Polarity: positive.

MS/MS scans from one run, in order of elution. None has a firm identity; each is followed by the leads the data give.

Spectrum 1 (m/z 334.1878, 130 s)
abundant: 67.0550 [C5H7+], 69.0706 [C5H9+], 79.0548 [C6H7+], 81.0705 [C6H9+], 83.0861 [C6H11+], 85.0654 [C5H9O+], 93.0705 [C7H9+], 95.0860 [C7H11+], 97.0654 [C6H9O+], 99.0445 [C5H7O2+], 99.0810 [C6H11O+], 101.0603 [C5H9O2+], 107.0861 [C8H11+], 109.0654 [C7H9O+], 109.1018 [C8H13+], 111.0811 [C7H11O+], 113.0603 [C6H9O2+], 115.0760 [C6H11O2+], 121.1018 [C9H13+], 123.0811 [C8H11O+], 167.1076 [C10H15O2+], 247.1709 | less abundant: 55.0551 [C4H7+], 71.0498 [C4H7O+], 95.0497 [C6H7O+], 111.0447 [C6H7O2+], 123.1175 [C9H15+], 131.0711 [C6H11O3+]
Best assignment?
Likely formula C15H24O7 ([M+NH4]+, ion C15H28NO7+). (p = 0.88).
Candidates for C15H24O7 [M+NH4]+, with the chance of each: CC1(C)OCC(C2OC(C)(C)OC2C2OC(C)(C)OC2=O)O1, p=11%; none of these, p=89%

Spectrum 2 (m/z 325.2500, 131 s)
abundant: 81.0705 [C6H9+], 93.0704 [C7H9+], 95.0163, 95.0860 [C7H11+], 97.0654 [C6H9O+], 99.0445 [C5H7O2+], 101.0603 [C5H9O2+], 107.0860 [C8H11+], 109.0653 [C7H9O+], 109.1018 [C8H13+], 111.0810 [C7H11O+], 113.0603 [C6H9O2+], 115.0759 [C6H11O2+], 119.0862 [C9H11+], 121.1018 [C9H13+], 123.0811 [C8H11O+], 133.1018 [C10H13+], 137.0969 [C9H13O+], 163.1126 [C11H15O+], 169.0872 [C9H13O3+], 215.1802 [C16H23+], 243.1755 [C17H23O+ (loss of CH10N2O2)], 261.1863 [C17H25O2+ (loss of CH8N2O)], 271.1715, 273.1855, 289.1809, 290.2125 [C18H28NO2+ (loss of H2O + NH3)], 307.1907
Annotation?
Tentative composition C18H33N2O3+. The call may need more than this one scan. (p = 0.57)

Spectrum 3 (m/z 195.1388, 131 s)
abundant: 57.0707 [C4H9+], 89.0602, 95.0497 [C6H7O+], 109.1018 [C8H13+ (loss of C4H6O2)], 121.1018 [C9H13+ (loss of C3H6O2)], 135.1176 [C10H15+ (loss of C2H4O2)], 137.0968 [C9H13O+ (loss of C3H6O)], 167.0713, 195.1393 [C12H19O2+ (precursor)] | less abundant: 81.0705 [C6H9+], 83.0862 [C6H11+], 93.0704 [C7H9+], 95.0860 [C7H11+], 107.0861 [C8H11+ (loss of C4H8O2)], 111.0811 [C7H11O+ (loss of C5H8O)], 113.9642, 119.0861 [C9H11+ (loss of C3H8O2)], 123.0811 [C8H11O+ (loss of C4H8O)], 131.9748, 135.0448, 139.0397, 139.0762 [C8H11O2+ (loss of C4H8)], 149.0605, 149.1333 [C11H17+ (loss of CH2O2)], 153.0921 [C9H13O2+ (loss of C3H6)], 159.1177 [C12H15+ (loss of 2 H2O)], 177.1282 [C12H17O+ (loss of H2O)], 177.1646
What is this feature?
Likely formula C12H18O2 ([M+H]+, ion C12H19O2+). (p = 0.80)

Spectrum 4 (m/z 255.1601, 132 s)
abundant: 195.1390 [C12H19O2+ (loss of C2H4O2)] | less abundant: 57.0706 [C4H9+], 95.0861 [C7H11+], 109.1018 [C8H13+], 121.1018 [C9H13+], 125.0968 [C8H13O+], 137.0968 [C9H13O+], 139.0761 [C8H11O2+], 149.1333 [C11H17+], 151.1490 [C11H19+], 167.1440 [C11H19O+ (loss of C3H4O3)], 191.1441 [C13H19O+ (loss of CH2O2 + H2O)], 196.1424, 255.1601 [C14H23O4+ (precursor)] | low abundance: 81.0705, 83.0861, 97.0653, 107.0861 [C8H11+], 111.0810, 123.0810 [C8H11O+], 123.1175, 135.0811, 135.1175, 153.0918, 163.0763, 193.1597, 237.1496 [C14H21O3+ (loss of H2O)], 237.1861
Annotation?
Likely formula C14H22O4 ([M+H]+, ion C14H23O4+). (p = 0.90)

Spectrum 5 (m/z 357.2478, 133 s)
abundant: 81.0705 [C6H9+], 93.0704 [C7H9+], 95.0164 [C2H7O2S+], 95.0860 [C7H11+], 107.0861 [C8H11+], 109.1018 [C8H13+], 115.0760 [C6H11O2+], 321.2271 [C20H33OS+ (loss of 2 H2O)], 339.2372 [C20H35O2S+ (loss of H2O)] | less abundant: 67.0549 [C5H7+], 69.0705 [C5H9+], 77.0059 [C2H5OS+], 79.0548 [C6H7+], 83.0861 [C6H11+], 91.0547 [C7H7+], 97.0654 [C6H9O+], 99.0446 [C5H7O2+], 109.0652 [C7H9O+], 111.0446 [C6H7O2+], 111.0810 [C7H11O+], 113.0603 [C6H9O2+], 119.0863 [C9H11+], 121.1018 [C9H13+], 123.0811 [C8H11O+], 133.1018 [C10H13+], 135.1176 [C10H15+], 149.1334 [C11H17+], 323.1872
Annotation?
Tentative composition C20H37O3S+. (p = 0.59)

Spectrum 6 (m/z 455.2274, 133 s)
abundant: 59.0499 [C3H7O+], 131.0710 [C6H11O3+], 455.2278 [C21H36NaO9+ (precursor)] | less abundant: 97.0653 [C6H9O+], 99.0446 [C5H7O2+], 123.0811 [C8H11O+], 189.1130 [C9H17O4+], 211.0952 [C9H16NaO4+], 267.1213 [C12H20NaO5+] | low abundance: 55.0550 [C4H7+], 57.0343 [C3H5O+], 67.0549 [C5H7+], 71.0498 [C4H7O+], 85.0654 [C5H9O+], 95.0860 [C7H11+], 97.1016 [C7H13+], 99.0810 [C6H11O+], 101.0602 [C5H9O2+], 103.0758 [C5H11O2+], 111.0812 [C7H11O+], 113.0602 [C6H9O2+], 115.0759 [C6H11O2+], 117.0916 [C6H13O2+], 123.0422 [C5H8NaO2+], 125.0967 [C8H13O+], 209.0800 [C9H14NaO4+], 245.1393 [C12H21O5+], 447.3492
Best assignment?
Tentative composition C21H36NaO9+. (p = 0.57)

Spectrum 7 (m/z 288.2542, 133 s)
abundant: 55.0550 [C4H7+], 69.0705 [C5H9+], 81.0704 [C6H9+], 83.0861 [C6H11+], 95.0860 [C7H11+], 97.0653 [C6H9O+], 100.1126 [C6H14N+], 109.1018 [C8H13+], 113.0603 [C6H9O2+], 149.1334 [C11H17+], 189.1648 [C14H21+ (loss of C2H13NO3)], 235.1705, 253.1811, 288.2552 [C16H34NO3+ (precursor)] | less abundant: 107.0861 [C8H11+], 111.0810 [C7H11O+], 115.0759 [C6H11O2+], 119.0862 [C9H11+], 121.1018 [C9H13+], 123.0812 [C8H11O+], 123.1174 [C9H15+], 125.0967 [C8H13O+], 135.1176 [C10H15+], 175.0162, 207.1755 [C14H23O+ (loss of C2H11NO2)], 217.1600, 225.1862 [C14H25O2+ (loss of C2H9NO)], 252.2331 [C16H30NO+ (loss of 2 H2O)]
Best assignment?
Tentative composition C16H34NO3+. (p = 0.83)

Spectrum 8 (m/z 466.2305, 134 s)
abundant: 69.0342 [C4H5O+], 87.0446 [C4H7O2+], 97.0654 [C6H9O+], 99.0446 [C5H7O2+], 113.0603 [C6H9O2+], 155.0712 [C8H11O3+] | less abundant: 55.0550 [C4H7+], 57.0343 [C3H5O+], 59.0499 [C3H7O+], 69.0706 [C5H9+], 71.0498 [C4H7O+], 81.0705 [C6H9+], 85.0654 [C5H9O+], 95.0861 [C7H11+], 101.0603 [C5H9O2+], 109.0655 [C7H9O+], 109.1017 [C8H13+], 111.0810 [C7H11O+], 115.0760 [C6H11O2+], 121.1018 [C9H13+], 123.0425, 123.0811 [C8H11O+], 131.0709 [C6H11O3+], 137.0972 [C9H13O+], 157.0870 [C8H13O3+], 173.0821 [C8H13O4+], 191.0927 [C8H15O5+], 259.1189 [C12H19O6+]
What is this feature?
Tentative composition C21H32N5O7+. Another ion of the same compound would help confirm this. (p = 0.57)

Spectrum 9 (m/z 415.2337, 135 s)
abundant: 55.0550 [C4H7+], 69.0706 [C5H9+], 81.0705 [C6H9+], 83.0861 [C6H11+], 93.0705 [C7H9+], 95.0861 [C7H11+], 97.0654 [C6H9O+], 97.1018 [C7H13+], 99.0446 [C5H7O2+], 100.1126, 101.0603 [C5H9O2+], 107.0860 [C8H11+], 109.0655 [C7H9O+], 109.1017 [C8H13+], 111.0812 [C7H11O+], 113.0603 [C6H9O2+], 115.0759 [C6H11O2+], 121.1018 [C9H13+], 123.0423, 123.0811 [C8H11O+], 125.0968 [C8H13O+], 137.0581, 137.0968 [C9H13O+], 139.0762 [C8H11O2+], 189.1132 [C9H17O4+], 227.1290 [C12H19O4+], 312.2905, 415.2321 [C21H35O8+ (precursor)]
Annotation?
Tentative composition C21H35O8+. (p = 0.59)

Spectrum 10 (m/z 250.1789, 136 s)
abundant: 59.0499 [C3H7O+], 205.1234, 233.1184, 250.1790 [C13H25NNaO2+ (precursor)] | less abundant: 57.0707 [C4H9+], 95.0860 [C7H11+], 109.1018 [C8H13+], 121.1018 [C9H13+], 123.0810 [C8H11O+], 149.0606, 209.1547 [C13H21O2+ (loss of H4NNa)] | low abundance: 81.0704 [C6H9+], 83.0863 [C6H11+], 93.0704 [C7H9+], 97.0656 [C6H9O+], 107.0863 [C8H11+], 119.0860 [C9H11+], 123.1171 [C9H15+], 133.1019 [C10H13+], 135.1175 [C10H15+], 145.1016 [C11H13+], 147.1180 [C11H15+], 159.1182 [C12H15+ (loss of CH10NNaO2)], 173.1338 [C13H17+ (loss of H8NNaO2)], 191.1444 [C13H19O+ (loss of H6NNaO)], 215.1807, 232.2085, 233.1533 [C13H22NaO2+ (loss of NH3)]
Annotation?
[M+Na]+ of C13H25NO2; a weak lead is 13-aminotridec-8-enoic acid, NCCCCC=CCCCCCCC(=O)O or something close to it. Likely class: Fatty Acyls. Another ion of the same compound would help confirm this. (p = 0.60)

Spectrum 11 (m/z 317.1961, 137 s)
abundant: 69.0705 [C5H9+], 101.0602 [C5H9O2+], 111.0446 [C6H7O2+], 129.0552 [C6H9O3+], 135.1175 [C10H15+], 147.0659 [C6H11O4+], 153.1282 [C10H17O+], 158.1547, 159.1584, 171.1388 [C10H19O2+], 256.2646 | less abundant: 55.0550 [C4H7+], 81.0704 [C6H9+], 83.0497 [C5H7O+], 83.0861 [C6H11+], 88.0762, 91.0547 [C7H7+], 93.0704 [C7H9+], 95.0860 [C7H11+], 97.0653 [C6H9O+], 102.0918, 107.0861 [C8H11+], 109.1018 [C8H13+], 111.0810 [C7H11O+], 123.1173 [C9H15+], 271.2071, 277.1428, 281.1760 [C16H25O4+ (loss of 2 H2O)]
What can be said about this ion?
Likely formula C16H28O6 ([M+H]+, ion C16H29O6+). (p = 0.93)

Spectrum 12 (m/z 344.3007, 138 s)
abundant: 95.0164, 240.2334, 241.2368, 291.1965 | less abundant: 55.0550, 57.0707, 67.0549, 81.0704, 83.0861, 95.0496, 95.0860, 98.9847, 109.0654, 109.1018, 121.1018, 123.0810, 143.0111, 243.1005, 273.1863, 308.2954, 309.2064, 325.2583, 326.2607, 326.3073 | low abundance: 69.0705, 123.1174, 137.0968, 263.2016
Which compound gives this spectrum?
Small ions: 123.0810 C8H11O+, 121.1018 C9H13+, 109.1018 C8H13+, 109.0654 C7H9O+, 95.0860 C7H11+, 95.0496 C6H7O+, 83.0861 C6H11+, 81.0704 C6H9+, 67.0549 C5H7+, 57.0707 C4H9+, 55.0550 C4H7+.

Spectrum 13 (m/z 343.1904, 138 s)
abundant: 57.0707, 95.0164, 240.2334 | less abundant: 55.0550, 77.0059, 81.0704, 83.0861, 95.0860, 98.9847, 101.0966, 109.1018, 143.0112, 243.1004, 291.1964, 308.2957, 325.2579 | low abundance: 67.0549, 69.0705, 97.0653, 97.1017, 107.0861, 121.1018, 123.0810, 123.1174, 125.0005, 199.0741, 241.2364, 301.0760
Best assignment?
Tentative composition C17H23N6O2+. The call may need more than this one scan. Some main peaks are unassigned, so the spectrum may be mixed.

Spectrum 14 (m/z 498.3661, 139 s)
abundant: 59.0499 [C3H7O+], 115.0760 [C6H11O2+], 117.0916 [C6H13O2+] | less abundant: 57.0343 [C3H5O+], 97.0653 [C6H9O+], 175.1338 [C9H19O3+], 233.1758 [C12H25O4+] | low abundance: 60.0532, 69.0705, 75.0447, 87.0445, 87.0809, 99.0809, 101.0967, 104.1075, 116.0793, 118.0948, 123.0423, 123.0810, 137.0582, 173.1181 [C9H17O3+], 184.0743, 185.0779, 231.1602, 244.2644, 447.3492, 498.3646 [C24H52NO9+ (precursor)]
Best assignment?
Likely formula C24H48O9 ([M+NH4]+, ion C24H52NO9+). Likely class: Organooxygen compounds. (p = 0.88)

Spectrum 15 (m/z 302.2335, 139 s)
abundant: 95.0860 [C7H11+], 109.1018 [C8H13+], 203.1806 [C15H23+ (loss of CH9NO4)], 249.1861 [C16H25O2+ (loss of 2 H2O + NH3)], 256.2646, 267.1965 [C16H27O3+ (loss of H2O + NH3)] | less abundant: 67.0549 [C5H7+], 69.0705 [C5H9+], 81.0704 [C6H9+], 83.0861 [C6H11+], 85.0653 [C5H9O+], 88.0762, 97.0653 [C6H9O+], 97.1017 [C7H13+], 107.0861 [C8H11+], 111.0810 [C7H11O+], 121.1018 [C9H13+], 123.1174 [C9H15+], 125.0968 [C8H13O+], 133.1018 [C10H13+], 135.1174 [C10H15+], 143.0711 [C7H11O3+], 147.1176 [C11H15+], 149.1334 [C11H17+], 221.1913 [C15H25O+ (loss of CH7NO3)], 240.2333 [C15H30NO+ (loss of CH2O3)], 242.2491, 268.2000
What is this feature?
Likely formula C16H28O4 ([M+NH4]+, ion C16H32NO4+). (p = 0.86)

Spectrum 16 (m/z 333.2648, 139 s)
abundant: 57.0707 [C4H9+], 67.0549 [C5H7+], 69.0705 [C5H9+], 81.0704 [C6H9+], 83.0861 [C6H11+], 85.0653 [C5H9O+], 85.1017 [C6H13+], 93.0704 [C7H9+], 95.0860 [C7H11+], 107.0861 [C8H11+], 109.1018 [C8H13+], 113.0967 [C7H13O+], 121.1018 [C9H13+], 123.1174 [C9H15+], 127.1124 [C8H15O+], 133.1019 [C10H13+], 135.1175 [C10H15+], 173.1333 [C13H17+], 279.2328 [C18H31O2+ (loss of 3 H2O)] | less abundant: 97.0653 [C6H9O+], 97.1017 [C7H13+], 99.0809 [C6H11O+], 139.1125 [C9H15O+], 147.1176 [C11H15+], 149.1334 [C11H17+], 153.1281 [C10H17O+], 187.1337 [C10H19O3+], 261.2227 [C18H29O+ (loss of H8O4)]
Best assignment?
Likely formula C18H36O5 ([M+H]+, ion C18H37O5+). Likely class: Fatty Acyls. (p = 0.97).
Candidates for C18H36O5 [M+H]+, with the chance of each: 9,11,12-trihydroxyoctadecanoic acid, CCCCCCC(O)C(O)CC(O)CCCCCCCC(=O)O, p=9%; 10,11,12-trihydroxyoctadecanoic acid, CCCCCCC(O)C(O)C(O)CCCCCCCCC(=O)O, p=6%; 9,10,12-trihydroxyoctadecanoic acid, CCCCCCC(O)CC(O)C(O)CCCCCCCC(=O)O, p=5%; none of these, p=80%

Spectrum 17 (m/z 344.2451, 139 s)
abundant: 81.0704 [C6H9+], 95.0164, 95.0860 [C7H11+], 109.1018 [C8H13+], 240.2333 [C15H30NO+], 291.1965 [C18H27O3+ (loss of 2 H2O + NH3)], 309.2065 [C18H29O4+ (loss of H2O + NH3)], 325.2574 | less abundant: 57.0706 [C4H9+], 67.0549 [C5H7+], 69.0705 [C5H9+], 77.0059, 83.0861 [C6H11+], 97.0653 [C6H9O+], 97.1017 [C7H13+], 107.0861 [C8H11+], 109.0654 [C7H9O+], 121.1018 [C9H13+], 123.0810 [C8H11O+], 123.1174 [C9H15+], 137.0968 [C9H13O+], 151.1125 [C10H15O+], 241.2367, 263.2015 [C17H27O2+ (loss of CH7NO3)], 273.1861 [C18H25O2+ (loss of H9NO3)], 308.2959, 326.2619, 326.3083
Annotation?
Composition C18H34NO5+; not identified further. (p = 0.94)

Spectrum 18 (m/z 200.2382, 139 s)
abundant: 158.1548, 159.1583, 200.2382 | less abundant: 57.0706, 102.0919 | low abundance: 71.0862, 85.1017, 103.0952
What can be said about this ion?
Composition C13H30N+; not identified further. Some main peaks are unassigned, so the spectrum may be mixed.

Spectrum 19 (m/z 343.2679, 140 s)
abundant: 81.0704 [C6H9+], 95.0164 [C2H7O2S+], 95.0860 [C7H11+], 325.2576 [C20H37OS+ (loss of H2O)] | less abundant: 55.0550 [C4H7+], 57.0706 [C4H9+], 67.0549 [C5H7+], 69.0706 [C5H9+], 77.0059 [C2H5OS+], 83.0861 [C6H11+], 97.1017 [C7H13+], 98.9846, 107.0860 [C8H11+], 109.1018 [C8H13+], 121.1018 [C9H13+], 123.0810 [C8H11O+], 123.1174 [C9H15+], 240.2334, 273.1870, 291.1966, 308.2959, 309.2068, 326.2603, 343.2698 [C20H39O2S+ (precursor)] | low abundance: 97.0653 [C6H9O+], 113.0602 [C6H9O2+], 135.1174 [C10H15+], 307.2474 [C20H35S+ (loss of 2 H2O)]
Identity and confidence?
Likely formula C20H38O2S ([M+H]+, ion C20H39O2S+). A better scan would help confirm this. (p = 0.71).
Candidates for C20H38O2S [M+H]+, with the chance of each: CCCCCC=CCC=CCCCCCCCCS(=O)CCO (in silico), p=11%; none of these, p=89%
